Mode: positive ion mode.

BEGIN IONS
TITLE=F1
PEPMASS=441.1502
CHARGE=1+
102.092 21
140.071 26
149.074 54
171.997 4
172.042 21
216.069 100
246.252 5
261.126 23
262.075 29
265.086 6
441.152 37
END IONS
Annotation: Formula candidates: C23H25N2O5S+ (96% of fragment height). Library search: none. RT 1.6 min.

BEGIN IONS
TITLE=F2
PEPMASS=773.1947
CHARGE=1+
85.029 5 C4H5O2+
137.024 33 C7H5O3+
147.045 5 C9H7O2+
153.018 14 C7H5O4+
163.039 15 C9H7O3+
177.019 18 C9H5O4+
183.029 14 C8H7O5+
191.034 20 C10H7O4+
195.029 41 C9H7O5+
203.034 8 C11H7O4+
207.029 8 C10H7O5+
219.029 61 C11H7O5+
231.029 4 C12H7O5+
231.065 44 C13H11O4+
233.045 6 C12H9O5+
237.039 7 C11H9O6+
243.028 4 C13H7O5+
249.037 6
255.065 6 C15H11O4+
261.039 37 C13H9O6+
277.050 6 C17H9O4+
279.048 14
295.060 100 C17H11O5+
297.062 6
299.056 6 C16H11O6+
311.054 4 C17H11O6+
313.073 24 C17H13O6+
323.056 38 C18H11O6+
329.067 26 C17H13O7+
337.071 17 C19H13O6+
341.067 5 C18H13O7+
353.065 8 C19H13O7+
433.094 5 C24H17O8+
445.089 6
473.093 5 C19H21O14+
635.139 8 C32H27O14+
END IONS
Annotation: C36H37O19+; most likely C36H36O19 as [M+H]+. No structure assigned. RT 2.1 min.

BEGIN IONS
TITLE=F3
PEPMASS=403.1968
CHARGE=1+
83.049 5 C5H7O+
85.029 2
85.065 2
91.054 4
93.070 26 C7H9+
95.049 2
95.086 2
97.065 1
105.070 2
107.086 1
109.065 1
109.101 2
111.081 1
113.060 1
119.086 1
121.065 100 C8H9O+
121.101 2
127.075 7 C7H11O2+
131.085 1
135.081 1
135.117 2
137.096 4
139.075 2
145.101 2
147.081 2
149.096 4
153.091 2
155.107 7 C9H15O2+
159.117 11 C12H15+
163.112 3
175.112 2
177.128 4
179.107 2
187.112 4 C13H15O+
205.123 46 C13H17O2+
223.133 12 C13H19O3+
END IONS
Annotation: C19H31O9+; most likely C19H30O9 as [M+H]+. No structure assigned. RT 1.5 min.

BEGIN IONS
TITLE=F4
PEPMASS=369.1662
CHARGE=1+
82.066 1
110.060 5 C6H8NO+
126.055 3
128.071 1
136.076 11 C8H10NO+
164.071 100 C9H10NO2+
182.081 84 C9H12NO3+
END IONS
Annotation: Ion formula probably C17H25N2O7+. Another ion of the same compound would help confirm this. RT 1.8 min.

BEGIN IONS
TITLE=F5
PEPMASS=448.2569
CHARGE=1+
83.049 5 C5H7O+
91.054 1
93.070 15 C7H9+
95.086 3
121.065 93 C8H9O+
127.076 5 C7H11O2+
137.096 4 C9H13O+
143.086 1
145.102 2
149.096 2
149.827 1
153.092 1
155.107 10 C9H15O2+
159.118 11 C12H15+
163.112 2
175.112 4 C12H15O+
177.127 5 C12H17O+
179.107 4 C11H15O2+
187.112 5 C13H15O+
205.123 100 C13H17O2+
223.133 61 C13H19O3+
233.118 1
241.144 8 C13H21O4+
END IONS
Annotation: Ion formula probably C21H38NO9+. RT 1.6 min.

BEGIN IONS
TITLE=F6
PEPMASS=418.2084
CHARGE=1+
81.070 2
83.049 2
85.029 8 C4H5O2+
91.054 2
93.070 5 C7H9+
97.065 1
105.070 1
107.049 1
109.029 5 C6H5O2+
109.065 1
119.086 4 C9H11+
121.065 3
123.081 4
135.081 1
137.060 5 C8H9O2+
137.096 3
139.076 6 C8H11O2+
143.085 1
145.050 2
145.101 2
147.081 4 C10H11O+
152.071 4 C8H10NO2+
161.096 5 C11H13O+
163.076 2
163.113 1
165.091 100 C10H13O2+
173.097 1
175.112 6 C12H15O+
179.107 3
181.086 8 C10H13O3+
185.096 1
191.107 2
193.123 4 C12H17O2+
203.107 7 C13H15O2+
221.117 13 C13H17O3+
239.128 31 C13H19O4+
END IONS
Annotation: C19H32NO9+; most likely C19H28O9 as [M+NH4]+. No structure assigned. RT 1.7 min.

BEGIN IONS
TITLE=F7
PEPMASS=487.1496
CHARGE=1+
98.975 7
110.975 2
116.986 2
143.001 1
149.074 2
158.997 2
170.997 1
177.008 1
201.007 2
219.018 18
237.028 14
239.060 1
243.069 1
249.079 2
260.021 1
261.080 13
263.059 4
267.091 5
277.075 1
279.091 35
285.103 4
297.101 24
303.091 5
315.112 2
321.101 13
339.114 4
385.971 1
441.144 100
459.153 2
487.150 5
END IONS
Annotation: Precursor loses CH2O2 to 441.144. Formula candidates: C18H33O11P2+ (98% of fragment height). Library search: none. RT 1.5 min.

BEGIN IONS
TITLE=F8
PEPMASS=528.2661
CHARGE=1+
79.055 4 C6H7+
84.045 1
87.044 2
93.070 1
104.071 2
107.086 2
109.102 4
120.066 9 C4H10NO3+
124.112 4 C8H14N+
137.060 2
140.068 2
149.059 1
154.122 1
155.106 1
163.076 2
170.118 1
184.134 4 C10H18NO2+
206.082 1
244.153 1
256.155 13 C13H22NO4+
258.170 6 C13H24NO4+
274.165 17 C13H24NO5+
292.176 2
330.190 2
348.202 24 C16H30NO7+
366.213 100 C16H32NO8+
478.159 1
500.598 1
511.230 1
528.259 1
END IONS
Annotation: C22H42NO13+; most likely C22H41NO13 as [M+H]+. No structure assigned. RT 2.1 min.

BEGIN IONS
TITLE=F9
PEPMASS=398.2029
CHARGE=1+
81.034 9 C5H5O+
81.070 2
85.029 100 C4H5O2+
87.044 12 C4H7O2+
91.039 4 C3H7O3+
95.086 5 C7H11+
97.029 81 C5H5O2+
99.044 6 C5H7O2+
103.039 5 C4H7O3+
109.029 10 C6H5O2+
109.065 3
111.080 7 C7H11O+
115.039 55 C5H7O3+
123.081 4 C8H11O+
127.039 51 C6H7O3+
133.050 56 C5H9O4+
137.096 2
145.050 79 C6H9O4+
150.076 2
153.091 6 C9H13O2+
163.060 21 C6H11O5+
165.091 3
183.101 5 C10H15O3+
193.050 5 C10H9O4+
199.060 5 C9H11O5+
201.112 6 C10H17O4+
213.111 2
217.071 2
218.118 9 C13H16NO2+
223.061 9
231.123 5 C11H19O5+
236.129 10 C13H18NO3+
241.071 12
259.081 18
277.093 4
295.102 9 C11H19O9+
END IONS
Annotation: [M+NH4]+ of C16H28O10; a weak lead is C=C(C)CCOC1OC(COC2OCC(O)C(O)C2O)C(O)C(O)C1O or something close to it. Class: Fatty Acyls. RT 1.8 min.
Candidates for C16H28O10 [M+NH4]+, with the chance of each: C=C(C)CCOC1OC(COC2OCC(O)C(O)C2O)C(O)C(O)C1O (0.08) | C=C(C)CCOC1OC(COC2OC(CO)C(O)C2O)C(O)C(O)C1O (0.05) | CCC=CCOC1OC(COC2OCC(O)C(O)C2O)C(O)C(O)C1O (0.05) | other (0.82)

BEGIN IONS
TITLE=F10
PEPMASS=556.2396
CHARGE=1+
85.029 4 C4H5O2+
91.054 11 C7H7+
103.054 14 C8H7+
105.034 6 C7H5O+
105.070 12 C8H9+
109.065 3
119.049 31 C8H7O+
121.065 2
131.049 100 C9H7O+
133.029 7 C8H5O2+
133.065 21 C9H9O+
137.060 73 C8H9O2+
147.044 15 C9H7O2+
149.060 6 C9H9O2+
151.076 27 C9H11O2+
161.060 93 C10H9O2+
162.068 7
163.076 52 C10H11O2+
165.055 7 C9H9O3+
175.076 26 C11H11O2+
179.071 23 C10H11O3+
187.076 20 C12H11O2+
193.086 7 C11H13O3+
205.086 16 C12H13O3+
217.086 4 C13H13O3+
235.097 3
247.075 2
251.107 6 C17H15O2+
279.102 9 C18H15O3+
291.101 6 C19H15O3+
309.112 12
311.128 15
323.128 6
329.138 3
341.139 6
447.347 3
END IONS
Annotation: [M+NH4]+ of C26H34O12; a weak lead is COc1cc(C(OC2OC(CO)C(O)C(O)C2O)C(CO)Oc2ccc(C=CCO)cc2OC)ccc1O or something close to it. RT 2.0 min.
Candidates for C26H34O12 [M+NH4]+, with the chance of each: Citrusin A, COc1cc(C=CCO)ccc1OC(CO)C(O)c1ccc(OC2OC(CO)C(O)C(O)C2O)c(OC)c1 (0.30) | COc1ccc(C(OC2OC(CO)C(O)C(O)C2O)C(CO)Oc2ccc(C=CCO)cc2OC)cc1O (0.13) | COc1cc(C(OC2OC(CO)C(O)C(O)C2O)C(CO)Oc2ccc(C=CCO)cc2OC)ccc1O (0.11) | COc1cc(C(O)C(CO)Oc2ccc(C=CCOC3OC(CO)C(O)C(O)C3O)cc2OC)ccc1O (0.07) | COc1cc(C(O)C(COC2OC(CO)C(O)C(O)C2O)Oc2ccc(C=CCO)cc2OC)ccc1O (0.07) | other (0.32)

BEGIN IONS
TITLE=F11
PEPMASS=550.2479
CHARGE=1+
96.883 2
104.026 2
127.087 13
132.103 2
175.090 5
196.914 3
203.054 3 C8H11O6+
203.085 3
217.082 9
233.876 3
268.150 4
282.170 3 C15H24NO4+
299.310 3
370.184 74 C16H29NNaO7+
372.199 27 C16H31NNaO7+
388.196 25 C16H31NNaO8+
406.079 3
542.986 3
550.248 100 C22H41NNaO13+ precursor
END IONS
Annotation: C22H41NNaO13+; most likely C22H41NO13 as [M+Na]+. No structure assigned. A better scan would help confirm this. RT 2.1 min.

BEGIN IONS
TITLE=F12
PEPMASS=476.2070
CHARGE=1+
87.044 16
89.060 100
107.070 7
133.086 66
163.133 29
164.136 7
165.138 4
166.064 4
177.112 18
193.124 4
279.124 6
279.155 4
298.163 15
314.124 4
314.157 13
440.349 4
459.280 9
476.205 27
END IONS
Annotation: Low-mass fragments fit 163.133 C8H19O3+, 107.070 C4H11O3+, 89.060 C4H9O2+, 87.044 C4H7O2+. Often a marker: 89.060 (polyethylene glycol unit); isomers are possible. Formula candidates: C20H34N3O8S+ (88% of fragment height). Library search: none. RT 2.2 min.

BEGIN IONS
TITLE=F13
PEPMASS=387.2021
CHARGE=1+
81.070 9 C6H9+
85.029 61 C4H5O2+
93.070 1
95.086 3
105.070 5 C8H9+
107.086 4 C8H11+
109.065 3
109.101 10 C8H13+
119.086 6 C9H11+
121.101 8 C9H13+
123.081 1
123.117 100 C9H15+
125.060 5 C7H9O2+
133.101 1
145.101 4
147.081 3
147.117 13 C11H15+
149.097 11 C10H13O+
151.076 3
151.112 2
161.132 3
163.112 2
165.127 3
171.117 3
177.127 1
189.128 16 C13H17O+
190.131 1
207.138 39 C13H19O2+
225.112 3
225.148 7 C13H21O3+
387.201 4 C19H31O8+ precursor
END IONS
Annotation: C19H31O8+; most likely C19H30O8 as [M+H]+. No structure assigned. Class: Prenol lipids. RT 1.9 min.
Candidates for C19H30O8 [M+H]+, with the chance of each: CC(=O)C=C(O)C1=C(C)CC(OC2OC(CO)C(O)C(O)C2O)CC1(C)C (0.32) | CC(=O)C=CC12OC1(C)CC(OC1OC(CO)C(O)C(O)C1O)CC2(C)C (0.11) | Citroside A, CC(=O)C=C=C1C(C)(C)CC(O)CC1(C)OC1OC(CO)C(O)C(O)C1O (0.04) | other (0.53)

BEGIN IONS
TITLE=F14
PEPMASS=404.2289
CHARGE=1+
79.055 4 C6H7+
83.049 8 C5H7O+
85.029 6 C4H5O2+
91.054 3
93.070 2
95.086 3
105.070 7 C8H9+
107.049 2
107.086 100 C8H11+
109.065 3
119.086 8 C9H11+
121.065 3
121.101 14 C9H13+
123.081 21 C8H11O+
125.096 4
127.039 2
131.086 3
133.065 32 C9H9O+
133.101 6 C10H13+
135.080 5 C9H11O+
145.050 3
145.101 2
147.081 2
147.117 34 C11H15+
149.096 4
149.133 12 C11H17+
151.076 4
161.097 1
161.133 4 C12H17+
163.112 15 C11H15O+
163.148 1
165.128 16 C11H17O+
173.133 5 C13H17+
189.128 39 C13H17O+
191.143 73 C13H19O+
207.138 68 C13H19O2+
END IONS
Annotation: C19H34NO8+; most likely C19H30O8 as [M+NH4]+. No structure assigned. RT 2.2 min.

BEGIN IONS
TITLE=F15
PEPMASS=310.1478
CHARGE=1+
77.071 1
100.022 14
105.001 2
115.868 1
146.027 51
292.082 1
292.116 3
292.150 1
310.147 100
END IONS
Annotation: Ion formula probably C15H21N2O5+. The selected precursor is its M+1 isotope peak. RT 1.7 min.

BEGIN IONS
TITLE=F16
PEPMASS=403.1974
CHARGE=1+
83.049 4 C5H7O+
85.029 4 C4H5O2+
91.054 5 C7H7+
93.070 26 C7H9+
95.086 3
97.065 1
105.070 4
109.102 2
113.060 2
119.086 4 C9H11+
121.065 100 C8H9O+
121.101 3
127.076 6 C7H11O2+
135.117 1
137.096 5 C9H13O+
139.076 3
145.101 3
147.080 5 C10H11O+
149.048 1
149.096 2
150.092 4
153.091 1
155.107 8 C9H15O2+
159.117 11 C12H15+
163.112 4
175.111 3
177.128 3
179.107 1
180.065 3
187.112 7 C13H15O+
205.123 58 C13H17O2+
223.133 16 C13H19O3+
236.056 2
315.134 1
357.146 1
403.199 12 C19H31O9+ precursor
END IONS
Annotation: C19H31O9+; most likely C19H30O9 as [M+H]+. No structure assigned. RT 1.6 min.

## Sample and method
Organism: Cucumis melo
Instrument: Q Exactive
Material: leaf 4
Treatment: Bacillus FZB42
Project: bacterized plants
Tags: Bacterized plants
